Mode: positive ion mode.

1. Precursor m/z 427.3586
57.0703 5 C4H9+
69.0701 24 C5H9+
81.0700 5 C6H9+
83.0856 10 C6H11+
95.0854 5 C7H11+
97.1012 6 C7H13+
149.0961 7 C10H13O+
163.1116 5 C11H15O+
165.0910 100 C10H13O2+
166.0944 12
177.0910 6 C11H13O2+
191.1066 7 C12H15O2+
203.1068 5 C13H15O2+
205.1224 10 C13H17O2+
427.3565 5 C29H47O2+ (precursor)
Result: Likely formula C29H46O2 ([M+H]+, ion C29H47O2+). Likely class: Prenol lipids. RT = 347 s.
Candidates for C29H46O2 [M+H]+, with the chance of each: CC(C)=CCCC(C)=CCCC(C)CCCC1(C)CCc2c(C)c(O)c(C)c(C)c2O1: 0.49; other: 0.51

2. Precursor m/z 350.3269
57.0704 33 C4H9+
71.0858 32 C5H11+
85.1012 23 C6H13+
89.0597 89
107.0703 6 C4H11O3+
133.0861 15
151.0966 100 C6H15O4+
152.0998 8
264.2682 9 C18H34N+ (loss of CH10O4)
333.3010 6 C19H41O4+ (loss of NH3)
Result: [M+NH4]+ of C19H40O4; a weak lead is 2-[2-(2-tridecoxyethoxy)ethoxy]ethanol, CCCCCCCCCCCCCOCCOCCOCCO or something close to it. Likely class: Organooxygen compounds. RT = 336 s.
Candidates for C19H40O4 [M+NH4]+, with the chance of each: 2-[2-(2-tridecoxyethoxy)ethoxy]ethanol, CCCCCCCCCCCCCOCCOCCOCCO: 0.58; 2-[2-[2-(11-methyldodecoxy)ethoxy]ethoxy]ethanol, CC(C)CCCCCCCCCCOCCOCCOCCO: 0.07; other: 0.35

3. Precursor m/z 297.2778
57.0703 71 C4H9+
67.0545 35 C5H7+
69.0701 100 C5H9+
71.0857 54 C5H11+
81.0700 78 C6H9+
83.0856 89 C6H11+
93.0698 40 C7H9+
95.0854 75 C7H11+
97.0647 36 C6H9O+
97.1011 85 C7H13+
107.0855 47 C8H11+
109.1012 49 C8H13+
111.1168 39 C8H15+
121.1012 80 C9H13+
135.1169 85 C10H15+
149.1325 59 C11H17+
247.2415 78 C18H31+ (loss of CH6O2)
265.2520 53 C18H33O+ (loss of CH4O)
Result: A weak lead: FA 18:1 methyl ester, C19H36O2, [M+H]+. RT = 344 s

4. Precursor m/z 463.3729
57.0703 5 C4H9+
69.0701 14 C5H9+
81.0699 6 C6H9+
83.0856 8 C6H11+
97.1011 5 C7H13+
149.0961 6 C10H13O+
164.0830 10 C10H12O2+•
165.0910 100 C10H13O2+
166.0943 13
191.1067 4 C12H15O2+
203.1067 5 C13H15O2+
205.1224 11 C13H17O2+
388.2974 7
389.2996 5 C20H41N2O5+ (loss of C4H10O)
426.3485 8
427.3552 15 C24H47N2O4+ (loss of 2 H2O)
428.3617 8
444.3596 5
Result: Tentative composition C24H51N2O6+. Another ion of the same compound would help confirm this. RT = 346 s

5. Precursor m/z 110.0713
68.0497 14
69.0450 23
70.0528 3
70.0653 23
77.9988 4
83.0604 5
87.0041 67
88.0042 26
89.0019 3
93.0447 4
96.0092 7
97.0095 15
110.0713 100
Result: Composition C5H8N3+; not identified further. This scan alone may not settle the call. RT = 344 s

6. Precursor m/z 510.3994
57.0703 36 C4H9+
59.0495 7 C3H7O+
71.0858 34 C5H11+
73.0286 69 C3H5O2+
85.0762 8
85.1013 24 C6H13+
87.0441 16 C4H7O2+
89.0597 100 C4H9O2+
90.0638 4
104.1070 10
133.0861 57 C6H13O3+
177.1120 18 C8H17O4+
184.0736 6
283.1742 28 C12H27O7+
284.1821 5
339.2889 8
447.3563 6
465.3853 4
Result: Likely formula C26H52O8 ([M+NH4]+, ion C26H56NO8+). RT = 343 s.
Candidates for C26H52O8 [M+NH4]+, with the chance of each: CCCCCCCCCCCCCC(=O)OCCOCCOCCOCCOCCOCCO: 0.30; other: 0.70

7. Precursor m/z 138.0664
56.0499 51 C3H6N+ (loss of C3H2N2O)
69.0450 19 C3H5N2+ (loss of C3H3NO)
70.0653 14 C4H8N+ (loss of C2N2O)
81.0448 16 C4H5N2+ (loss of C2H3NO)
83.0604 13 C4H7N2+ (loss of C2HNO)
95.0603 28 C5H7N2+ (loss of HNCO)
96.0555 28 C4H6N3+ (loss of C2H2O)
96.0807 13
97.0760 53
98.0712 100
99.0552 16 C4H7N2O+ (loss of C2HN)
110.0714 12 C5H8N3+ (loss of CO)
111.0553 39 C5H7N2O+ (loss of HCN)
111.0916 12
116.9719 23
121.0761 19
122.0713 65
138.0665 31 C6H8N3O+ (precursor)
Result: Tentative composition C6H8N3O+. RT = 346 s

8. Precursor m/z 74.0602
56.0499 43 C3H6N+ (loss of H2O)
57.0339 4 C3H5O+ (loss of NH3)
57.0451 2
57.0532 2
58.0292 2 C2H4NO+ (loss of CH4)
74.0602 100 C3H8NO+ (precursor)
Result: Composition C3H8NO+; not identified further. Possibly formed in the source. RT = 342 s

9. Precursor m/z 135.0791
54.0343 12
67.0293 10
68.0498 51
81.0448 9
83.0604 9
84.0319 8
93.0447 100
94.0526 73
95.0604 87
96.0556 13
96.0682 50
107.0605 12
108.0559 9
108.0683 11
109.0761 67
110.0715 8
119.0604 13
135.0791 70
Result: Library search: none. Formula: undetermined. Mass differences fit HCN to 108.0683. By mass alone: 119.0604 C7H7N2+, 107.0605 C6H7N2+, 95.0604 C5H7N2+, 93.0447 C5H5N2+, 81.0448 C4H5N2+, 68.0498 C4H6N+, 67.0293 C3H3N2+. RT = 339 s

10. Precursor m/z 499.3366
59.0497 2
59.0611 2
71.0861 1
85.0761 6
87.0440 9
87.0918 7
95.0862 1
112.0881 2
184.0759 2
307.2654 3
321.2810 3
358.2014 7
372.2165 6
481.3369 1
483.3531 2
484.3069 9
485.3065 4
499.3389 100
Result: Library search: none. Formula: undetermined. By mass alone: 95.0862 C7H11+, 87.0918 C4H11N2+, 87.0440 C4H7O2+, 85.0761 C4H9N2+, 71.0861 C5H11+, 59.0611 C2H7N2+, 59.0497 C3H7O+. RT = 342 s

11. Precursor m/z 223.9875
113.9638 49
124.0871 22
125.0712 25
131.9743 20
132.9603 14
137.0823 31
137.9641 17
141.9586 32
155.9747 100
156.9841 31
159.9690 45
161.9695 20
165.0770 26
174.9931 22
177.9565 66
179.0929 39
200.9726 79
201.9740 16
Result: Reads as inorganic or metal-containing ion. RT = 342 s

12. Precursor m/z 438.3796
57.0703 28 C4H9+
71.0858 27 C5H11+
85.1013 16 C6H13+
87.0441 9 C4H7O2+
89.0597 100
90.0631 5
133.0861 66
134.0896 5
151.0966 5 C6H15O4+
177.1123 10
195.1230 5 C8H19O5+
239.1487 51 C10H23O6+
240.1524 6
421.3527 11 C23H49O6+ (loss of NH3)
Result: Likely formula C23H48O6 ([M+NH4]+, ion C23H52NO6+). Likely class: Organooxygen compounds. RT = 336 s.
Candidates for C23H48O6 [M+NH4]+, with the chance of each: 2-[2-[2-[2-(2-tridecoxyethoxy)ethoxy]ethoxy]ethoxy]ethanol, CCCCCCCCCCCCCOCCOCCOCCOCCOCCO: 0.13; CCCCCCCCCCCC(C)OCCOCCOCCOCCOCCO (in silico): 0.08; CCCCCCCC(CCCCC)OCCOCCOCCOCCOCCO: 0.03; other: 0.76

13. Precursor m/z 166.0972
59.0608 12 C2H7N2+
70.0654 7 C4H8N+ (loss of C4H4N2O)
83.0605 24 C4H7N2+ (loss of C4H5NO)
85.0761 7 C4H9N2+ (loss of C4H3NO)
97.0760 7 C5H9N2+ (loss of C3H3NO)
107.0605 9 C6H7N2+ (loss of C2H5NO)
109.0761 24 C6H9N2+ (loss of C2H3NO)
111.0918 9 C6H11N2+ (loss of C2HNO)
115.9640 7
120.0808 9
122.0715 11 C6H8N3+ (loss of C2H4O)
123.0918 7 C7H11N2+ (loss of HNCO)
124.0871 86 C6H10N3+ (loss of C2H2O)
125.0823 100
126.1028 7
148.0869 16 C8H10N3+ (loss of H2O)
150.1025 15
166.0972 38 C8H12N3O+ (precursor)
Result: Likely formula C8H11N3O ([M+H]+, ion C8H12N3O+). This scan alone may not settle the call. RT = 337 s.
Candidates for C8H11N3O [M+H]+, with the chance of each: N-(2,5-dimethylpyrimidin-4-yl)acetamide, CC(=O)Nc1nc(C)ncc1C (in silico): 0.08; CC(=O)Nc1cnc(C)nc1C (in silico): 0.04; CC(=O)Nc1nc(C)cnc1C (in silico): 0.03; other: 0.85

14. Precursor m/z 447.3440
57.0706 9 C4H9+
59.0612 10
69.0706 9 C5H9+
81.0706 8 C6H9+
85.0768 8
95.0855 14 C7H11+
109.1023 9 C8H13+
120.0820 8
149.0962 57 C10H13O+
150.1015 10
151.0769 10
164.0853 12
165.0910 100 C10H13O2+
166.0957 20
169.0281 16
428.3645 22
429.3695 18
447.3469 18 C28H47O4+ (precursor)
Result: Tentative composition C28H47O4+. This scan alone may not settle the call. RT = 340 s

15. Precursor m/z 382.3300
72.0810 100 C4H10N+
73.0844 5
87.0441 9 C4H7O2+
95.0855 4 C7H11+
118.0863 90 C5H12NO2+
119.0900 6
Result: A weak lead: FA 18:1 amide of valine, C23H43NO3, [M+H]+. RT = 346 s

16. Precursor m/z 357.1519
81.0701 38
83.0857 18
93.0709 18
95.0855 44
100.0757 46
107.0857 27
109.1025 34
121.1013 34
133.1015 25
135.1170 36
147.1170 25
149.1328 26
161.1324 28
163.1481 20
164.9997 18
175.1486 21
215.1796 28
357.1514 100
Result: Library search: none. Formula: undetermined. By mass alone: 163.1481 C12H19+, 161.1324 C12H17+, 149.1328 C11H17+, 147.1170 C11H15+, 135.1170 C10H15+, 133.1015 C10H13+, 121.1013 C9H13+, 107.0857 C8H11+, 95.0855 C7H11+, 93.0709 C7H9+, 83.0857 C6H11+, 81.0701 C6H9+. RT = 336 s

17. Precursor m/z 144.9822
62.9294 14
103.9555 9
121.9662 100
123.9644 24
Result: Reads as inorganic or metal-containing ion. RT = 348 s

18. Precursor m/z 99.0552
54.0343 7 C3H4N+ (loss of CH3NO)
55.0547 4
56.0499 55 C3H6N+ (loss of HNCO)
57.0452 26 C2H5N2+ (loss of C2H2O)
58.0292 13 C2H4NO+ (loss of C2H3N)
58.0530 10
58.0656 21
59.0608 31
60.0447 4 C2H6NO+ (loss of C2HN)
71.0606 6 C3H7N2+ (loss of CO)
72.0446 62 C3H6NO+ (loss of HCN)
72.0684 12
81.0448 19 C4H5N2+ (loss of H2O)
82.0652 53
83.0241 4 C3H3N2O+ (loss of CH4)
83.0604 5
85.0397 7 C3H5N2O+ (loss of CH2)
99.0553 100 C4H7N2O+ (precursor)
Result: Likely formula C4H6N2O ([M+H]+, ion C4H7N2O+). RT = 348 s

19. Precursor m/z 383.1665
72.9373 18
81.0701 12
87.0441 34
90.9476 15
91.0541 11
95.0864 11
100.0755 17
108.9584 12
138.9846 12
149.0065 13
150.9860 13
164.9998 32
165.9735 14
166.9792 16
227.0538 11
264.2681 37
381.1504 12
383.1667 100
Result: Likely iron adduct ion: FeC14H35N2O4S+. RT = 340 s

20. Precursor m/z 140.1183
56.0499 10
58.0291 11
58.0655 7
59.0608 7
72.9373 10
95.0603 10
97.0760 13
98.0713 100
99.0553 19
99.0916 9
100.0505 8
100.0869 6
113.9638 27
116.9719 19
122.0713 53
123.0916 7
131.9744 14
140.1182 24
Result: Likely formula C7H13N3 ([M+H]+, ion C7H14N3+). RT = 343 s

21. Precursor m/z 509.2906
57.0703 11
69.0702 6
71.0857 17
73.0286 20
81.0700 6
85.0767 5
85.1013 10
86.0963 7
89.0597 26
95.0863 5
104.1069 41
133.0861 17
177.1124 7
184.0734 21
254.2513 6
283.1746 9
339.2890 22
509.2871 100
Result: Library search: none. Formula: undetermined. By mass alone: 104.1069 C5H14NO+, 95.0863 C7H11+, 89.0597 C4H9O2+, 86.0963 C5H12N+, 85.1013 C6H13+, 85.0767 C4H9N2+, 81.0700 C6H9+, 73.0286 C3H5O2+, 71.0857 C5H11+, 69.0702 C5H9+, 57.0703 C4H9+. Often a marker: 104.1069 (choline), 89.0597 (polyethylene glycol unit); isomers are possible. RT = 340 s

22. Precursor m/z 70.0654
53.0029 1
53.0391 1 C4H5+ (loss of NH3)
54.0343 4 C3H4N+ (loss of CH4)
55.0421 3
56.0500 1 C3H6N+ (loss of CH2)
68.0498 5
70.0654 100 C4H8N+ (precursor)
Result: Likely formula C4H7N ([M+H]+, ion C4H8N+). RT = 339 s.
Candidates for C4H7N [M+H]+, with the chance of each: 1-Pyrroline, C1=NCCC1: 0.15; 2-methylcyclopropan-1-imine, CC1CC1=N: 0.04; other: 0.81

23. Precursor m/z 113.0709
54.0343 19 C3H4N+ (loss of C2H5NO)
56.0499 11 C3H6N+ (loss of C2H3NO)
60.0448 11 C2H6NO+ (loss of C3H3N)
70.0290 10 C3H4NO+ (loss of C2H5N)
70.0654 69 C4H8N+ (loss of HNCO)
71.0606 25 C3H7N2+ (loss of C2H2O)
72.0810 25
72.9373 31
83.0604 100 C4H7N2+ (loss of CH2O)
85.0761 12 C4H9N2+ (loss of CO)
89.0019 21
90.0006 11
90.9476 14
95.0603 19 C5H7N2+ (loss of H2O)
96.0807 36
97.0761 16
98.0072 15
113.0711 19 C5H9N2O+ (precursor)
Result: Likely formula C5H8N2O ([M+H]+, ion C5H9N2O+). RT = 338 s

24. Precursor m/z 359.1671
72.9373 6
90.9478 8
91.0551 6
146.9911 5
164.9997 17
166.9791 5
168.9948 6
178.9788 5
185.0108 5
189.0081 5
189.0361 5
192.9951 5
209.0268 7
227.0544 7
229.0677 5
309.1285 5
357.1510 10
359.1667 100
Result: Likely iron adduct ion: FeC17H34NOCl+. RT = 341 s

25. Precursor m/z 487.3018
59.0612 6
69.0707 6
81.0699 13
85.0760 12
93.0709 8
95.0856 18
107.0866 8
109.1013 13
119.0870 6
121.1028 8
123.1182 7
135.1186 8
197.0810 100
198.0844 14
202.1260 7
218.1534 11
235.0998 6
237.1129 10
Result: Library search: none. Formula: undetermined. By mass alone: 109.1013 C8H13+, 107.0866 C8H11+, 95.0856 C7H11+, 93.0709 C7H9+, 85.0760 C4H9N2+, 81.0699 C6H9+, 69.0707 C5H9+, 59.0612 C2H7N2+. RT = 340 s

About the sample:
Organism: Mus musculus
MS platform: Q-Exactive
Preparation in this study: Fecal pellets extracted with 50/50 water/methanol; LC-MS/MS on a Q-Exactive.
Cage: 11
Extract: 50/50 water/methanol
Genotype: LDLR knockout
Setting: On counter
Time: collection 9
Latitude and longitude as deposited: 32.84 N, 117.26 W
Dose: 4 weeks
Treatment: room air control
Material: feces
Medium: high-fat diet
Project: Mouse Fecal Metabolites
Keywords: Mouse, Fecal, Feces
